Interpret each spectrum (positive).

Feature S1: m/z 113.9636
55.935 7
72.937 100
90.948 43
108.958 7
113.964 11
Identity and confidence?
Likely iron adduct ion: FeC2H4NO+. RT = 63 s

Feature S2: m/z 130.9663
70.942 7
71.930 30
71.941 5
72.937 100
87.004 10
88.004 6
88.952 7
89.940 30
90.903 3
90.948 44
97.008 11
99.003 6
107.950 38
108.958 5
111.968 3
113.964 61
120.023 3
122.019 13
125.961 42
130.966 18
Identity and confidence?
Reads as inorganic or metal-containing ion. RT = 65 s

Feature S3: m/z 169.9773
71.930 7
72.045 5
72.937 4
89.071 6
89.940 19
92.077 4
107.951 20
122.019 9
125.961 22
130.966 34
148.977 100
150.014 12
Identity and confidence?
Reads as inorganic or metal-containing ion. RT = 71 s

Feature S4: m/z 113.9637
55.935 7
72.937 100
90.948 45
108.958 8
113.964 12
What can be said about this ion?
Likely iron adduct ion: FeC2H4NO+. RT = 93 s

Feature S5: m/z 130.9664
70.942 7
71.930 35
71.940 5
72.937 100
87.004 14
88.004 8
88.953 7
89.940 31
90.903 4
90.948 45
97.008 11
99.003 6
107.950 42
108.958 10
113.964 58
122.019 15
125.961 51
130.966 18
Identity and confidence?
Reads as inorganic or metal-containing ion. RT = 95 s

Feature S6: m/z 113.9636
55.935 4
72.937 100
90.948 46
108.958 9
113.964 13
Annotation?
Likely iron adduct ion: FeC2H4NO+. RT = 154 s

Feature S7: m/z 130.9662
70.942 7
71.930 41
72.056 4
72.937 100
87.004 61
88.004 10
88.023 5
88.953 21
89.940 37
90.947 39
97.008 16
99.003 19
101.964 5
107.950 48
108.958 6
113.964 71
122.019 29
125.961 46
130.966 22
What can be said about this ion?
Likely iron adduct ion: FeC2H5NO2+. RT = 156 s

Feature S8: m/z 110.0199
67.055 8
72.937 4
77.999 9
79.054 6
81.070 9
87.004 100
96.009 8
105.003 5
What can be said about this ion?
No formula scored well. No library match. RT = 190 s

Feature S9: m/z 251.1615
64.992 8
157.160 8 C10H21O+
193.083 16 C9H14NaO3+
251.162 100 C13H24NaO3+ precursor
Which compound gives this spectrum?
Ion formula probably C13H24NaO3+. RT = 207 s.
Possible structures for C13H24O3 [M+Na]+ (probability): menthyl lactate, CC1CCC(C(C)C)C(OC(=O)C(C)O)C1, p=0.35; other, p=0.65

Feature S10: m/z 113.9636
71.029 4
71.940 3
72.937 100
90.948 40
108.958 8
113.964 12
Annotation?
Likely iron adduct ion: FeC2H4NO+. RT = 214 s

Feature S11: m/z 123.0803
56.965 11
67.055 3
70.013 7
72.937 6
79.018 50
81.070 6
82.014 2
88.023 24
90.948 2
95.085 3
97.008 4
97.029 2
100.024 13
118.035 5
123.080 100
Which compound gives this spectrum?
C8H11O+; most likely C8H10O as [M+H]+. No structure assigned. RT = 216 s

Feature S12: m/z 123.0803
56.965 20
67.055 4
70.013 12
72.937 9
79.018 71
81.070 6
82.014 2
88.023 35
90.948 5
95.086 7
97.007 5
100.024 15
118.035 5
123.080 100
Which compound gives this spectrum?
C8H11O+; most likely C8H10O as [M+H]+. No structure assigned. RT = 246 s

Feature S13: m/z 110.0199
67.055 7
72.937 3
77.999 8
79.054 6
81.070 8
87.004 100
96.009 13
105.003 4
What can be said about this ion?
No formula scored well. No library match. RT = 250 s

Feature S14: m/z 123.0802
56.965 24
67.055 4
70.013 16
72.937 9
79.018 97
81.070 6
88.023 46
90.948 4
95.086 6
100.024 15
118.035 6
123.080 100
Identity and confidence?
C8H11O+; most likely C8H10O as [M+H]+. No structure assigned. RT = 276 s

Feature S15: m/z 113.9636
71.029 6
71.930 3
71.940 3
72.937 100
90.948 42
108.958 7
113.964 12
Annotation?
Likely iron adduct ion: FeC2H4NO+. RT = 284 s

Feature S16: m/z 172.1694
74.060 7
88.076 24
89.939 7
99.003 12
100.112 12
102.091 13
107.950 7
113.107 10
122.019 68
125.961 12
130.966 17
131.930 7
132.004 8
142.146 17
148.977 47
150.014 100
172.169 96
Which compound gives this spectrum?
C10H22NO+; most likely C10H21NO as [M+H]+. No structure assigned. Some main peaks are unassigned, so the spectrum may be mixed. RT = 304 s

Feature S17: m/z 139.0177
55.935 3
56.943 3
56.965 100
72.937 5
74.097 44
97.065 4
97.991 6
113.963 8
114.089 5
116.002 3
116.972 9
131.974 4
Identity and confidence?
Reads as inorganic or metal-containing ion. RT = 305 s

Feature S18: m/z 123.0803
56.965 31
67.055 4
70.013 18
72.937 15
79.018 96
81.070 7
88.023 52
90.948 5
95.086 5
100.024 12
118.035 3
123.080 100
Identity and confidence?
C8H11O+; most likely C8H10O as [M+H]+. No structure assigned. RT = 336 s

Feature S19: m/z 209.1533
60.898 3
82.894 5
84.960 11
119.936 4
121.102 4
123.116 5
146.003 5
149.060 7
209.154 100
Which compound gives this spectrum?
Ion formula probably C13H21O2+. RT = 337 s

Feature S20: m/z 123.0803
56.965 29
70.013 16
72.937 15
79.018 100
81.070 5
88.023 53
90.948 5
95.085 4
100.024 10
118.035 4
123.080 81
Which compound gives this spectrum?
C8H11O+; most likely C8H10O as [M+H]+. No structure assigned. RT = 366 s

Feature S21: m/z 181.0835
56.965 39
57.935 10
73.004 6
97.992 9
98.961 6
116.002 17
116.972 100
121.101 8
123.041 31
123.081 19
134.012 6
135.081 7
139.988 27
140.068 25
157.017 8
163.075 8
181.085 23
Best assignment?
Ion formula probably C8H14NaO3+. This spectrum alone may not be enough to confirm it. Some main peaks are unassigned, so the spectrum may be mixed. RT = 396 s

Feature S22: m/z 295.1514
80.948 9
90.977 25
123.042 44 C5H8NaO2+
135.970 7
158.964 7
163.073 8 C8H12NaO2+
179.068 24 C8H12NaO3+
179.106 7
181.083 18 C8H14NaO3+
195.099 35 C9H16NaO3+
207.100 8
235.130 12 C12H20NaO3+
237.110 96 C11H18NaO4+
295.151 100 C14H24NaO5+ precursor
Identity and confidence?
Ion formula probably C14H24NaO5+. RT = 410 s

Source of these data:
Instrument: Q Exactive
Study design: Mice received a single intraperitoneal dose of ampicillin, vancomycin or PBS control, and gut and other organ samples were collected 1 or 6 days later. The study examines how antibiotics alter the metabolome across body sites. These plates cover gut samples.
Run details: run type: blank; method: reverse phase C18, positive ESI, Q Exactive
Title: ABX 3D Mouse Plates 1-16
Repository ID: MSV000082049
